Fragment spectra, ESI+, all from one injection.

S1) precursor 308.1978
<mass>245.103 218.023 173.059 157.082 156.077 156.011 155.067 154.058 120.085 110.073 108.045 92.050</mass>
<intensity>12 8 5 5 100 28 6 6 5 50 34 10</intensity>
Candidate ion formulas, none certain: C16H26N3O3+, score 0.46. Low-mass fragments fit 156.077 C6H10N3O2+, 92.050 C6H6N+. RT = 4.5 min

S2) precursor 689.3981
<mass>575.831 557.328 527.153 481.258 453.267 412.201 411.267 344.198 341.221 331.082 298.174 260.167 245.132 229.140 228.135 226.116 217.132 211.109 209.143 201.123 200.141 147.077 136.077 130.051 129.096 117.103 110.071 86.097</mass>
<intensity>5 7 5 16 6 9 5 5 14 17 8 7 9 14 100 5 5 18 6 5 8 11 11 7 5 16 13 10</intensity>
Low-mass fragments fit 147.077 C5H11N2O3+, 136.077 C8H10NO+, 130.051 C5H8NO3+, 117.103 C5H13N2O+, 110.071 C5H8N3+, 86.097 C5H12N+. RT = 4.5 min

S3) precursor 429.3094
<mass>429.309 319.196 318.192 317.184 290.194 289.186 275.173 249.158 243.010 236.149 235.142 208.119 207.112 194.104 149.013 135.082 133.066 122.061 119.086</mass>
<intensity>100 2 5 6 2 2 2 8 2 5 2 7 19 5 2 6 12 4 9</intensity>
Candidate ion formulas, none certain: C21H41N4O5+, score 0.17. Low-mass fragments fit 135.082 C9H11O+, 119.086 C9H11+. RT = 6.3 min

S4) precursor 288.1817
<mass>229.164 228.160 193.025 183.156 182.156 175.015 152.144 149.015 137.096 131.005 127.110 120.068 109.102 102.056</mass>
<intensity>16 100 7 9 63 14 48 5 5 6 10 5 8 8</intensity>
Low-mass fragments fit 152.144 C10H18N+, 109.102 C8H13+, 102.056 C4H8NO2+. RT = 5.3 min

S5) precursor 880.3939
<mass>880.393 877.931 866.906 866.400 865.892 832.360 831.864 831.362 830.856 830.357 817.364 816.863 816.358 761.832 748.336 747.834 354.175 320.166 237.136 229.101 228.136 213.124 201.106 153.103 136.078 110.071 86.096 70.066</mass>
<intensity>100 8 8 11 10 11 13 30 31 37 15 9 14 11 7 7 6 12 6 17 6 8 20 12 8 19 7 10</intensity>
Low-mass fragments fit 153.103 C8H13N2O+, 110.071 C5H8N3+, 70.066 C4H8N+. Possible markers: 110.071 (histidine immonium), 70.066 (proline immonium). RT = 4.4 min

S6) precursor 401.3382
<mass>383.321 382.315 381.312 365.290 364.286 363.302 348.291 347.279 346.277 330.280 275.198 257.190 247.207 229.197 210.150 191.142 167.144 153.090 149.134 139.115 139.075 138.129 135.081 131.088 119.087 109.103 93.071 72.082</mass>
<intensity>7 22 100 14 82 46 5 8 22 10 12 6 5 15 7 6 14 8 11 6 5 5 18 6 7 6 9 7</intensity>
Candidate ion formulas, none certain: C22H45N2O4+, score 0.33. Low-mass fragments fit 149.134 C11H17+, 138.129 C9H16N+, 119.087 C9H11+, 93.071 C7H9+. RT = 4.8 min

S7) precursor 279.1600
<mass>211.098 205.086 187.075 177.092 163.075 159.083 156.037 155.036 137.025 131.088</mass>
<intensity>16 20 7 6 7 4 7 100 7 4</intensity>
[M+H]+ of C16H22O4, probably CC(C)=CCC1=C(O)C(O)(CC=C(C)C)C(=O)CC1=O. Estimated probability 0.74. RT = 5.4 min.
Candidates for C16H22O4 [M+H]+, with the chance of each: CC(C)=CCC1=C(O)C(O)(CC=C(C)C)C(=O)CC1=O, p=74%; not listed, p=26%
Peak assignments: 211.098 C11H15O4+ loss of C5H8; 205.086 C12H13O3+ loss of C4H10O; 177.092 C11H13O2+ loss of C5H10O2; 155.036 C7H7O4+ loss of C9H16; 137.025 C7H5O3+ loss of C9H18O

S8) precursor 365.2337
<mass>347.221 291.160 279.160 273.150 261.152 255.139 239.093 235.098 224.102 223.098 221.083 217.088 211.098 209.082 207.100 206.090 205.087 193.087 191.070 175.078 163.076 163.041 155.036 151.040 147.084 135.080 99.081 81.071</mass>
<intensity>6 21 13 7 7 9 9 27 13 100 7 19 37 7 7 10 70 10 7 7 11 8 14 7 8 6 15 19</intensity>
C21H33O5+; most likely C21H32O5 as [M+H]+. No structure assigned. Estimated probability 0.86. RT = 7.2 min.
Candidates for C21H32O5 [M+H]+, with the chance of each: CC(C)=CCC1=C(O)C(O)(CCC(C)C)C(=O)C(C(=O)CC(C)C)=C1O, p=28%; CC(C)=CCC(O)C1(O)C(O)=C(C(=O)CC(C)C)C(=O)C1CC=C(C)C, p=18%; CCC(C)C(=O)C1C(=O)C(CC=C(C)C)C(O)C(O)(CC=C(C)C)C1=O, p=4%; not listed, p=50%
Peak assignments: 291.160 C17H23O4+ loss of C4H10O; 279.160 C16H23O4+ loss of C5H10O; 239.093 C12H15O5+ loss of C9H18; 235.098 C13H15O4+ loss of C8H18O; 223.098 C12H15O4+ loss of C9H18O; 221.083 C12H13O4+ loss of C9H20O; 211.098 C11H15O4+ loss of C10H18O; 209.082 C11H13O4+ loss of C10H20O; 205.087 C12H13O3+ loss of C9H20O2; 193.087 C11H13O3+ loss of C10H20O2; 191.070 C11H11O3+ loss of C10H22O2; 163.076 C10H11O2+; 155.036 C7H7O4+; 151.040 C8H7O3+; 99.081 C6H11O+; 81.071 C6H9+

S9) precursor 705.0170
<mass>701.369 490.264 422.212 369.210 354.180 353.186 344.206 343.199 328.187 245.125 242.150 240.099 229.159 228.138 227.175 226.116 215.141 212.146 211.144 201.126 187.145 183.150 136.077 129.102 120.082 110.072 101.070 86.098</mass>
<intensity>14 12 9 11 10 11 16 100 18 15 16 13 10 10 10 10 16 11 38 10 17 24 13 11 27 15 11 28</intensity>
Low-mass fragments fit 136.077 C8H10NO+, 120.082 C8H10N+, 86.098 C5H12N+. Possible markers: 120.082 (phenylalanine immonium), 86.098 (leucine or isoleucine immonium). RT = 4.3 min

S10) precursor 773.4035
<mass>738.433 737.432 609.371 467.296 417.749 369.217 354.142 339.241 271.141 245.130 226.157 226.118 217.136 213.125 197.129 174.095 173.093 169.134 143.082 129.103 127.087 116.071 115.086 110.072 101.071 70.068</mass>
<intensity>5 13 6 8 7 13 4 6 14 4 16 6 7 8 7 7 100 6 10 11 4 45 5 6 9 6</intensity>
Low-mass fragments fit 173.093 C7H13N2O3+, 143.082 C6H11N2O2+, 116.071 C5H10NO2+, 101.071 C4H9N2O+. RT = 4.3 min

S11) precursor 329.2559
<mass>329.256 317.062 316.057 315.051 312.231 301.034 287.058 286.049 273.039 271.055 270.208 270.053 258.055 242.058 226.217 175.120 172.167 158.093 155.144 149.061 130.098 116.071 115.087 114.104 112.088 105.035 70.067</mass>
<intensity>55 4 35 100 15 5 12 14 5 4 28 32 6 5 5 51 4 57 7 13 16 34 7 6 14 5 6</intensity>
C16H33N4O3+; most likely C16H32N4O3 as [M+H]+. No structure assigned. Class: Carboxylic acids and derivatives. Estimated probability 0.95. RT = 5.0 min.
Candidates for C16H32N4O3 [M+H]+, with the chance of each: C10:0 N-Acyl Arginine, CCCCCCCCCC(=O)NC(CCCNC(=N)N)C(=O)O (in silico), p=13%; not listed, p=87%
Peak assignments: 329.256 C16H33N4O3+ (precursor); 312.231 C16H30N3O3+ loss of NH3; 270.208 C15H28NO3+ loss of CH5N3; 226.217 C14H28NO+ loss of C2H5N3O2; 175.120 C6H15N4O2+ loss of C10H18O; 158.093 C6H12N3O2+ loss of C10H21NO; 155.144 C10H19O+ loss of C6H14N4O2; 149.061 C9H9O2+ loss of C7H24N4O; 130.098 C5H12N3O+ loss of C11H21NO2; 116.071 C5H10NO2+; 115.087 C5H11N2O+; 114.104 C5H12N3+; 112.088 C5H10N3+; 105.035 C7H5O+

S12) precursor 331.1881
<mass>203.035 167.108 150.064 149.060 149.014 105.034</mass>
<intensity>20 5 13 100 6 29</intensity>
Ion formula probably C18H28NaO4+. Estimated probability 0.70. RT = 5.9 min.
Candidates for C18H28O4 [M+Na]+, with the chance of each: 2-(2-heptoxyethoxy)ethyl benzoate, CCCCCCCOCCOCCOC(=O)c1ccccc1, p=34%; not listed, p=66%
Peak assignments: 167.108 C10H15O2+ loss of C8H13NaO2; 149.060 C9H9O2+ loss of C9H19NaO2; 105.034 C7H5O+

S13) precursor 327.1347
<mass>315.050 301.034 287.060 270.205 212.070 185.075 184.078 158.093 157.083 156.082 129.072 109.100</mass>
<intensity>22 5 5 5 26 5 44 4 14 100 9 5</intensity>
Low-mass fragments fit 156.082 C11H10N+, 129.072 C10H9+. RT = 5.1 min

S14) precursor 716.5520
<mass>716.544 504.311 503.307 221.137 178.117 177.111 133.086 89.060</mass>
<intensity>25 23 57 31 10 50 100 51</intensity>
C36H78NO12+; most likely C36H74O12 as [M+NH4]+. No structure assigned. Estimated probability 0.74. RT = 8.4 min.
Candidates for C36H74O12 [M+NH4]+, with the chance of each: CCCCCCCCCCCCCCOCCOCCOCCOCCOCCOCCOCCOCCOCCOCCOCCO, p=46%; not listed, p=54%
Peak assignments: 503.307 C22H47O12+; 133.086 C6H13O3+; 89.060 C4H9O2+

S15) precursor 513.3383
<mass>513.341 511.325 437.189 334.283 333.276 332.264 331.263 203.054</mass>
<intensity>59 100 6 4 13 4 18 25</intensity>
Candidate ion formulas, none certain: C27H49N2O5S+, score 0.36. Neutral losses: C6H12O6 to 333.276. RT = 5.4 min

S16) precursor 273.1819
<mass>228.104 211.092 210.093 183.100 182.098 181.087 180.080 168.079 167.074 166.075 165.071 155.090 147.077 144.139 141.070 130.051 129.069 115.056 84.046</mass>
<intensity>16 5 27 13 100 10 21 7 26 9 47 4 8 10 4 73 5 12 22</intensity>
Ion formula C13H25N2O4+; adduct and structure open. Some main peaks are unassigned, so the spectrum may be mixed. RT = 4.5 min

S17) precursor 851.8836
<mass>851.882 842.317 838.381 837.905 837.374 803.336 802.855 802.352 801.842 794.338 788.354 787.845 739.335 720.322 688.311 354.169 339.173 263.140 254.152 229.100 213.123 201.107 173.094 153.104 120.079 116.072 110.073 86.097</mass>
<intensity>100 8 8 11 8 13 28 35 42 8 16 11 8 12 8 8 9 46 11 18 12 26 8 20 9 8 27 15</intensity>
Low-mass fragments fit 153.104 C8H13N2O+, 116.072 C5H10NO2+, 86.097 C5H12N+. Possible markers: 86.097 (leucine or isoleucine immonium). RT = 4.6 min

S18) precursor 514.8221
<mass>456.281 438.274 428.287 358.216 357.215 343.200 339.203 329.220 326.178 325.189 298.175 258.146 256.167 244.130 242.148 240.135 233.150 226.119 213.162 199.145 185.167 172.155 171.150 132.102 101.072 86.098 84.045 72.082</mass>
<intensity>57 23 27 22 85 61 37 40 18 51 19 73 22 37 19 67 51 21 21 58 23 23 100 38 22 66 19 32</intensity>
Low-mass fragments fit 101.072 C4H9N2O+, 86.098 C5H12N+, 84.045 C4H6NO+, 72.082 C4H10N+. Possible markers: 86.098 (leucine or isoleucine immonium), 84.045 (glutamate or glutamine fragment). RT = 4.5 min

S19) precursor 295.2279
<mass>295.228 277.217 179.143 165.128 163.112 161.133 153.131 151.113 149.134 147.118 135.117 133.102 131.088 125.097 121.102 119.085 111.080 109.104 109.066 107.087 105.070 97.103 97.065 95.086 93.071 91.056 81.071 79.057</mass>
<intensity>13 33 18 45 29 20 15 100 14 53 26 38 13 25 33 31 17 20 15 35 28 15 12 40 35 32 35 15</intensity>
Tentatively the lipid FA 18:3;O (C18H30O3, [M+H]+). Estimated probability 0.69. RT = 5.2 min.
Peak assignments: 295.228 C18H31O3+ (precursor); 277.217 C18H29O2+ loss of H2O; 179.143 C12H19O+ loss of C6H12O2; 165.128 C11H17O+ loss of C7H14O2; 163.112 C11H15O+ loss of C7H16O2; 161.133 C12H17+ loss of C6H14O3; 151.113 C10H15O+ loss of C8H16O2; 149.134 C11H17+ loss of C7H14O3; 147.118 C11H15+ loss of C7H16O3; 135.117 C10H15+ loss of C8H16O3; 133.102 C10H13+ loss of C8H18O3; 125.097 C8H13O+ loss of C10H18O2; 121.102 C9H13+ loss of C9H18O3; 109.066 C7H9O+ loss of C11H22O2; 107.087 C8H11+ loss of C10H20O3; 105.070 C8H9+ loss of C10H22O3; 97.065 C6H9O+ loss of C12H22O2; 95.086 C7H11+; 93.071 C7H9+; 81.071 C6H9+

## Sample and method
Source given for the study: food metagenome
Acquired on: maXis
Food category: beverage_alcoholic
Material: beverage
Setting: liquid
Extract: ethanol-water (9:1)
Method: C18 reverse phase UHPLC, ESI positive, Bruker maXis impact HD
Data set: GFOP - Food - Beverage - Data set 1
Tags: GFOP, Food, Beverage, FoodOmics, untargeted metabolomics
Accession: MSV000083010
